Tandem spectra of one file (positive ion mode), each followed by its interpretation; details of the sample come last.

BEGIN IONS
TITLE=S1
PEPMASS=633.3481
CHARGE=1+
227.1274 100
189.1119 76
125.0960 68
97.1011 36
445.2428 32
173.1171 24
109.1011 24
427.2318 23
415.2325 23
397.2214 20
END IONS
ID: Ion formula probably C31H53O13+. Another ion of the same compound would help confirm this. Retention 5.5 min.
Peak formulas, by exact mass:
445.2428 C22H37O9+ loss of C9H16O4
427.2318 C22H35O8+
415.2325 C21H35O8+
397.2214 C21H33O7+
227.1274 C12H19O4+
189.1119 C9H17O4+
173.1171 C9H17O3+
125.0960 C8H13O+
109.1011 C8H13+
97.1011 C7H13+

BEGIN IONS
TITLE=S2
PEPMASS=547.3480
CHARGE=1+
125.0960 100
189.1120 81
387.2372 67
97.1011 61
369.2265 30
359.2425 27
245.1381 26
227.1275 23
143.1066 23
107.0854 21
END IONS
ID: Likely formula C28H50O10 ([M+H]+, ion C28H51O10+). Retention 5.6 min.
Peak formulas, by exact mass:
387.2372 C20H35O7+ loss of C8H16O3
369.2265 C20H33O6+ loss of C8H18O4
359.2425 C19H35O6+ loss of C9H16O4
245.1381 C12H21O5+
227.1275 C12H19O4+
189.1120 C9H17O4+
143.1066 C8H15O2+
125.0960 C8H13O+
107.0854 C8H11+
97.1011 C7H13+

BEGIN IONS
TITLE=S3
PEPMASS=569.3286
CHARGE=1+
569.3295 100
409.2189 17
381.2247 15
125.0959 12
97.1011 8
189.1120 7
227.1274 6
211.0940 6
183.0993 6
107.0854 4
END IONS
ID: Ion formula probably C28H50NaO10+. Retention 5.6 min.
Peak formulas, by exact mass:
569.3295 C28H50NaO10+ precursor
409.2189 C20H34NaO7+ loss of C8H16O3
381.2247 C19H34NaO6+ loss of C9H16O4
227.1274 C12H19O4+
211.0940 C9H16NaO4+
189.1120 C9H17O4+
183.0993 C8H16NaO3+
125.0959 C8H13O+
107.0854 C8H11+
97.1011 C7H13+

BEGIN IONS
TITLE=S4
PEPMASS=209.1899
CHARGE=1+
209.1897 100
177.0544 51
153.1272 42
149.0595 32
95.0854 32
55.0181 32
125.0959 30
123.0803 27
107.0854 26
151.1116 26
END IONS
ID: Likely formula C14H24O ([M+H]+, ion C14H25O+). Retention 5.6 min.
Peak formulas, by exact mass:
209.1897 C14H25O+ precursor
153.1272 C10H17O+ loss of C4H8
151.1116 C10H15O+ loss of C4H10
125.0959 C8H13O+ loss of C6H12
123.0803 C8H11O+ loss of C6H14
107.0854 C8H11+ loss of C6H14O
95.0854 C7H11+ loss of C7H14O
55.0181 C3H3O+ loss of C11H22

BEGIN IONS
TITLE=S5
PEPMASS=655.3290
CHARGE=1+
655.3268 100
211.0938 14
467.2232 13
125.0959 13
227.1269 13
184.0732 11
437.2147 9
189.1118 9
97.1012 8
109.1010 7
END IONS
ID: Tentative formulas, best first: C31H52NaO13+ (95% of fragment height). If right, neutral C31H52O13, [M+Na]+. If C31H52NaO13+: fragment formulas: 467.2232 C22H36NaO9+, 437.2147 C21H34NaO8+, 227.1269 C12H19O4+, 211.0938 C9H16NaO4+, 189.1118 C9H17O4+, 125.0959 C8H13O+, 109.1010 C8H13+, 97.1012 C7H13+. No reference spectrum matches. Retention 5.6 min.

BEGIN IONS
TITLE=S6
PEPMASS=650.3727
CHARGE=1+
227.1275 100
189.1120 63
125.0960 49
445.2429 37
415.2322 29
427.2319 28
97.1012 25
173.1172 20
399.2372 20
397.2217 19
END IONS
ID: Ion formula probably C31H56NO13+. Retention 5.6 min.
Peak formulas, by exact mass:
445.2429 C22H37O9+
427.2319 C22H35O8+
415.2322 C21H35O8+
399.2372 C21H35O7+
397.2217 C21H33O7+
227.1275 C12H19O4+
189.1120 C9H17O4+
173.1172 C9H17O3+
125.0960 C8H13O+
97.1012 C7H13+

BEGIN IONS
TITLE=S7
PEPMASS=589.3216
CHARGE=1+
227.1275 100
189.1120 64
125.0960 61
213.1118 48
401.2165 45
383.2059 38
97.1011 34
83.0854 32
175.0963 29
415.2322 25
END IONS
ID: Ion formula probably C29H49O12+. Retention 5.6 min.
Peak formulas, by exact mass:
415.2322 C21H35O8+ loss of C8H14O4
401.2165 C20H33O8+ loss of C9H16O4
383.2059 C20H31O7+
227.1275 C12H19O4+
213.1118 C11H17O4+
189.1120 C9H17O4+
175.0963 C8H15O4+
125.0960 C8H13O+
97.1011 C7H13+
83.0854 C6H11+

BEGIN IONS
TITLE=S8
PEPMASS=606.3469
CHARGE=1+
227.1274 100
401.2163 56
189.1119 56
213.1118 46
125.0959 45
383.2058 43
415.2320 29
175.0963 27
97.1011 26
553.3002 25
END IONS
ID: Ion formula probably C29H52NO12+. Retention 5.6 min.
Peak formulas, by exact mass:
553.3002 C29H45O10+ loss of 2 H2O + NH3
415.2320 C21H35O8+ loss of C8H17NO4
401.2163 C20H33O8+
383.2058 C20H31O7+
227.1274 C12H19O4+
213.1118 C11H17O4+
189.1119 C9H17O4+
175.0963 C8H15O4+
125.0959 C8H13O+
97.1011 C7H13+

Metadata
Source given for the study: built environment
Acquired on: Q Exactive
Material: plastic surface swab
Setting: research building
Method: C18 positive ESI Q Exactive Plus
Surface location: elevator_floorButton
Extract: 50% ethanol
Data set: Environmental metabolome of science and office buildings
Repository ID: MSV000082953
